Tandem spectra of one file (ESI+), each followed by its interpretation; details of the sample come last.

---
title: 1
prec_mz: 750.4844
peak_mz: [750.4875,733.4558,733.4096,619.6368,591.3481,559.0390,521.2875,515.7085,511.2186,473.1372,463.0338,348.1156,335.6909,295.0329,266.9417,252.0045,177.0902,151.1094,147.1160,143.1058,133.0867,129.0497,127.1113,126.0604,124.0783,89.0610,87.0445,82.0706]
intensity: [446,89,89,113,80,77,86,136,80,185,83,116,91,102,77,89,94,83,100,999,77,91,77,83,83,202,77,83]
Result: C34H72NO16+; most likely C34H68O16 as [M+NH4]+. No structure assigned. A better scan would help confirm this. Retention 4.4 min.
Annotated peaks: 87.0445 = C4H7O2+; 127.1113 = C8H15O+; 143.1058 = C8H15O2+; 147.1160 = C11H15+; 177.0902 = C11H13O2+; 733.4558 = C34H69O16+; 750.4875 = C34H72NO16+ precursor
Possible structures for C34H68O16 [M+NH4]+ (probability): CCCCCC(=O)OCCOCCOCCOCCOCCOCCOCCOCCOCCOCCOCCOCCOCCOCCO (in silico), p=16%; none of these, p=84%

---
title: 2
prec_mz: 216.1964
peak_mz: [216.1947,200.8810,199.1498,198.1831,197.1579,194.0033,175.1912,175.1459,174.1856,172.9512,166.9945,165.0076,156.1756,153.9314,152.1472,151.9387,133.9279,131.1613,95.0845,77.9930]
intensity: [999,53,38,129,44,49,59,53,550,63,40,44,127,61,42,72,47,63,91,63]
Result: Ion formula probably C12H26NO2+. Retention 4.5 min.
Annotated peaks: 95.0845 = C7H11+; 174.1856 = C10H24NO+; 216.1947 = C12H26NO2+ precursor
Possible structures for C12H25NO2 [M+H]+ (probability): 4-(hexylamino)butyl acetate, CCCCCCNCCCCOC(C)=O, p=5%; CC(=O)NCCCCCCCCCCO (in silico), p=4%; 8-(dimethylamino)octyl acetate, CC(=O)OCCCCCCCCN(C)C, p=3%; none of these, p=88%

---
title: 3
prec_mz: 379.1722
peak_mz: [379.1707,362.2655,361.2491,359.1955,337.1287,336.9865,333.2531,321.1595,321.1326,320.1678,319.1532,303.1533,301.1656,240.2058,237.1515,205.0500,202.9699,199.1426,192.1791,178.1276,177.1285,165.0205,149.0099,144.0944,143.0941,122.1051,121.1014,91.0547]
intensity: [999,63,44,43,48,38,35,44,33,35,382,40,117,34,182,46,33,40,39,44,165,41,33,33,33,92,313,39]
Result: Low-mass fragments fit 121.1014 C9H13+, 91.0547 C7H7+. Retention 4.5 min.

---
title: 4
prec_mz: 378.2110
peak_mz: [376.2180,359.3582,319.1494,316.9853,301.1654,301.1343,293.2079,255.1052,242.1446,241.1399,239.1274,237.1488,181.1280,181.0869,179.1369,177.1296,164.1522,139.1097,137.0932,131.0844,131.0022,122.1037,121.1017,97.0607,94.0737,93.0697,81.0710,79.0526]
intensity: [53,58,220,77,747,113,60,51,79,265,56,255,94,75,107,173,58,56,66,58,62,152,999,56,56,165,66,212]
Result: C17H32NO8+; most likely C17H28O8 as [M+NH4]+. No structure assigned. A better scan would help confirm this. Retention 4.6 min.
Annotated peaks: 93.0697 = C7H9+; 121.1017 = C9H13+; 131.0844 = C10H11+; 237.1488 = C14H21O3+; 301.1654 = C15H25O6+
Possible structures for C17H28O8 [M+NH4]+ (probability): [5-acetyloxy-3,3-bis(2-acetyloxyethyl)pentyl] acetate, CC(=O)OCCC(CCOC(C)=O)(CCOC(C)=O)CCOC(C)=O, p=13%; 4,6,8-triacetyloxynonan-2-yl acetate, CC(=O)OC(C)CC(CC(CC(C)OC(C)=O)OC(C)=O)OC(C)=O, p=10%; [(2R,3R,4R,5S)-3,4,5-triacetyloxynonan-2-yl] acetate, CCCCC(OC(C)=O)C(OC(C)=O)C(OC(C)=O)C(C)OC(C)=O, p=5%; none of these, p=72%

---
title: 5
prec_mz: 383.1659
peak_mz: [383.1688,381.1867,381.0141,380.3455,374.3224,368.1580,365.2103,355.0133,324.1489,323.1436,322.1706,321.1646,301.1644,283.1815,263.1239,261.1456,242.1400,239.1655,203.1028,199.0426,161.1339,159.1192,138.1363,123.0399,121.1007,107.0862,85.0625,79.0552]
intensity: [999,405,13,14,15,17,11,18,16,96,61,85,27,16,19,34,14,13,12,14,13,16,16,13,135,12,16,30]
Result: Ion formula probably C17H28NaO8+. A better scan would help confirm this. Retention 4.6 min.

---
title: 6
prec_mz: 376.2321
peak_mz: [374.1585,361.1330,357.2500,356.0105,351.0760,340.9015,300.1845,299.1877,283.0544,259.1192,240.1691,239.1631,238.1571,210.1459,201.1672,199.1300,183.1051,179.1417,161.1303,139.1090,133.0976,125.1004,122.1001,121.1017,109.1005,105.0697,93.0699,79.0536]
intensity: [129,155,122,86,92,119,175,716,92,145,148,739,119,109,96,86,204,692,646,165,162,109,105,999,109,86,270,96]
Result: The ion is C18H34NO7+. A better scan would help confirm this. Retention 4.6 min.
Annotated peaks: 79.0536 = C6H7+; 93.0699 = C7H9+; 105.0697 = C8H9+; 109.1005 = C8H13+; 121.1017 = C9H13+; 179.1417 = C12H19O+; 183.1051 = C13H13N+•; 238.1571 = C14H22O3+•; 239.1631 = C14H23O3+

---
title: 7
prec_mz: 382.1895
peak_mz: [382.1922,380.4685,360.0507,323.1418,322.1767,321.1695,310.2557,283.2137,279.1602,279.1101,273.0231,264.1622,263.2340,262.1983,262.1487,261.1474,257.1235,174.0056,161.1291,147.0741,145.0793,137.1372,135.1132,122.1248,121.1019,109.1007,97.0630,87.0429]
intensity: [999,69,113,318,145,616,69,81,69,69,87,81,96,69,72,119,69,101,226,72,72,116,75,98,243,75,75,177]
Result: Low-mass fragments fit 121.1019 C9H13+, 109.1007 C8H13+, 87.0429 C4H7O2+. Retention 4.6 min.

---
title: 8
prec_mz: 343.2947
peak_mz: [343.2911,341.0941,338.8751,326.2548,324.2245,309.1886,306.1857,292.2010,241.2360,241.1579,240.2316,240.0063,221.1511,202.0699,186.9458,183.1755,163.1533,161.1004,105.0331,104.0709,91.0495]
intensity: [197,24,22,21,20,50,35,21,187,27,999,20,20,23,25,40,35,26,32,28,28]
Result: The ion is C19H39N2O3+. Class: Carboxylic acids and derivatives. A better scan would help confirm this. Retention 4.6 min.
Annotated peaks: 240.2316 = C15H30NO+; 343.2911 = C19H39N2O3+ precursor

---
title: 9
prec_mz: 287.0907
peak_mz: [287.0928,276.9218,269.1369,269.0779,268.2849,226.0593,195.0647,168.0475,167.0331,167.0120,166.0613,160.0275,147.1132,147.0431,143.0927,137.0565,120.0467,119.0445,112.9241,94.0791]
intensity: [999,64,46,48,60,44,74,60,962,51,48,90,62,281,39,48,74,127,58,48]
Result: Tentatively isosakuranetin, COc1ccc(C2CC(=O)c3c(O)cc(O)cc3O2)cc1 (C16H14O5, [M+H]+). A better scan would help confirm this. Retention 4.6 min.
Annotated peaks: 147.0431 = C9H7O2+; 167.0331 = C8H7O4+; 195.0647 = C10H11O4+; 287.0928 = C16H15O5+ precursor
Possible structures for C16H14O5 [M+H]+ (probability): isosakuranetin, COc1ccc(C2CC(=O)c3c(O)cc(O)cc3O2)cc1, p=50%; COc1cccc(C2CC(=O)c3c(O)cc(O)cc3O2)c1, p=3%; none of these, p=47%

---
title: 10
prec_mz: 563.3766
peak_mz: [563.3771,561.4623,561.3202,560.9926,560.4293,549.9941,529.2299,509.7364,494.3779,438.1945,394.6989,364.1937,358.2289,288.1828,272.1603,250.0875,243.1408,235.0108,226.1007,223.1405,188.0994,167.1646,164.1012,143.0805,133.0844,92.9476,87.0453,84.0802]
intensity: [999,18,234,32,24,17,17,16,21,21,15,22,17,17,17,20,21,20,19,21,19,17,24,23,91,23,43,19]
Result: Ion formula probably C27H56NaO10+. This ion alone may not settle the call. Retention 4.6 min.

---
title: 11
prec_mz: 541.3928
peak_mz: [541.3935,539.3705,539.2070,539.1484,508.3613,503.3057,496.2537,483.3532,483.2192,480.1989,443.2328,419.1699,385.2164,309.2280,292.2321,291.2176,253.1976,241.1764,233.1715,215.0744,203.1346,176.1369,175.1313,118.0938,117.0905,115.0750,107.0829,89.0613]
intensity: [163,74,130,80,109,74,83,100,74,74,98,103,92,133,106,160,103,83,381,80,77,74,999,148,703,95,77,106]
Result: The ion is C27H57O10+. Retention 4.7 min.

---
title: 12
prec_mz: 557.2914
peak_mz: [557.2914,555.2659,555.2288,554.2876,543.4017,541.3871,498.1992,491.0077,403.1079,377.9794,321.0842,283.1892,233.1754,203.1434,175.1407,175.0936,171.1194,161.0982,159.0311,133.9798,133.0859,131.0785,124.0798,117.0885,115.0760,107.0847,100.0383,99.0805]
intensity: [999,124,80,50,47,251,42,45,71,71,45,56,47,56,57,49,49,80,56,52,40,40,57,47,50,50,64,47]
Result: Low-mass fragments fit 115.0760 C6H11O2+, 107.0847 C8H11+, 99.0805 C6H11O+. Retention 4.7 min.

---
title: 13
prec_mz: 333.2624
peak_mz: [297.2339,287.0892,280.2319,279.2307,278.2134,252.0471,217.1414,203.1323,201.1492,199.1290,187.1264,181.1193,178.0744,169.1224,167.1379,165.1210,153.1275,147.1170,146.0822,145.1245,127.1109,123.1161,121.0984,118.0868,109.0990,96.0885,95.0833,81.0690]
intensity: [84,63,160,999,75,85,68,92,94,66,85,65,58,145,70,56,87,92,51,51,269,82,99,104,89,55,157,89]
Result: Ion formula probably C18H37O5+. Retention 4.7 min.
Annotated peaks: 81.0690 = C6H9+; 123.1161 = C9H15+; 127.1109 = C8H15O+; 147.1170 = C11H15+; 153.1275 = C10H17O+; 169.1224 = C10H17O2+; 201.1492 = C11H21O3+; 279.2307 = C18H31O2+
Possible structures for C18H36O5 [M+H]+ (probability): Isophloionolic acid, O=C(O)CCCCCCCC(O)C(O)CCCCCCCCO, p=14%; 9,10,13-trihydroxystearic acid, CCCCCC(O)CCC(O)C(O)CCCCCCCC(=O)O, p=5%; 9,10,12-trihydroxyoctadecanoic acid, CCCCCCC(O)CC(O)C(O)CCCCCCCC(=O)O, p=4%; none of these, p=77%

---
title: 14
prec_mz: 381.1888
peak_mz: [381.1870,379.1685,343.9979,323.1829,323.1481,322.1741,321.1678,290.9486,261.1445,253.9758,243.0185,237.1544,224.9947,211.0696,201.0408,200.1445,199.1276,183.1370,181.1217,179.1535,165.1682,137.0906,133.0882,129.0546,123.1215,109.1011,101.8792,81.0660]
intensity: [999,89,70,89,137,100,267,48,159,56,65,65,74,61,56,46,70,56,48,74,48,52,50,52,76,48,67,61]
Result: The ion is C18H30NaO7+. A better scan would help confirm this. Retention 4.7 min.

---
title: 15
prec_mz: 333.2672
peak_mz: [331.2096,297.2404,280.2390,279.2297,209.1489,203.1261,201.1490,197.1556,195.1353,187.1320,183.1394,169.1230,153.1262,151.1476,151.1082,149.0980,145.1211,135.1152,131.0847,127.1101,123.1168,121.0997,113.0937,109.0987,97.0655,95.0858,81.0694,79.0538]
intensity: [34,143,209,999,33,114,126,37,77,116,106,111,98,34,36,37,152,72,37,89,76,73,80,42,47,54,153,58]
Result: Low-mass fragments fit 123.1168 C9H15+, 95.0858 C7H11+, 81.0694 C6H9+, 79.0538 C6H7+. Retention 4.7 min.

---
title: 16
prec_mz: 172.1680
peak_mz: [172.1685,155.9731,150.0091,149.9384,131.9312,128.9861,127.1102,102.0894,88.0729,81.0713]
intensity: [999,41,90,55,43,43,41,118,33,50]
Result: Ion formula probably C10H22NO+. Retention 4.7 min.

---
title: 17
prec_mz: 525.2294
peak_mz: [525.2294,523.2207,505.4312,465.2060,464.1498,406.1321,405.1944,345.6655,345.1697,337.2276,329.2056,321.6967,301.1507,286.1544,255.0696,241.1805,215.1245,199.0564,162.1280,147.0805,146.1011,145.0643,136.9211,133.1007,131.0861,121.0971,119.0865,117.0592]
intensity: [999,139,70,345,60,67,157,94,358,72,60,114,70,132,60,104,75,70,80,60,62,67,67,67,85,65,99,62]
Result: Ion formula probably C24H38NaO11+. A better scan would help confirm this. Retention 4.8 min.

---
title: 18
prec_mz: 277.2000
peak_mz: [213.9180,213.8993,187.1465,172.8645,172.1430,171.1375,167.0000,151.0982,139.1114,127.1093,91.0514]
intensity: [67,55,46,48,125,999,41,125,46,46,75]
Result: Ion formula probably C14H29O5+. A better scan would help confirm this. Retention 4.8 min.
Annotated peaks: 139.1114 = C9H15O+; 171.1375 = C10H19O2+

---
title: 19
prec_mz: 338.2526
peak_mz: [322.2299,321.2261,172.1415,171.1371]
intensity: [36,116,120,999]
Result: Likely 2-[2-[2-(2-hydroxyethoxy)ethoxy]ethoxy]ethyl octanoate, CCCCCCCC(=O)OCCOCCOCCOCCO (C16H32O6, [M+NH4]+). Retention 4.8 min.
Annotated peaks: 171.1371 = C10H19O2+ (*CCOC(=O)CCCCCCC); 321.2261 = C16H33O6+
Possible structures for C16H32O6 [M+NH4]+ (probability): 2-[2-[2-(2-hydroxyethoxy)ethoxy]ethoxy]ethyl octanoate, CCCCCCCC(=O)OCCOCCOCCOCCO, p=70%; CCCCC(CC)C(=O)OCCOCCOCCOCCO, p=4%; none of these, p=26%

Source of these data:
Species: Homo sapiens
Acquired on: maXis
Study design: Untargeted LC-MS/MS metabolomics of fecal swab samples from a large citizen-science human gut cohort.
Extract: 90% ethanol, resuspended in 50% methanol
Material: feces
Clinical group: unhealthy (not otherwise specified)
Project: AmericanGut3K dataset
Repository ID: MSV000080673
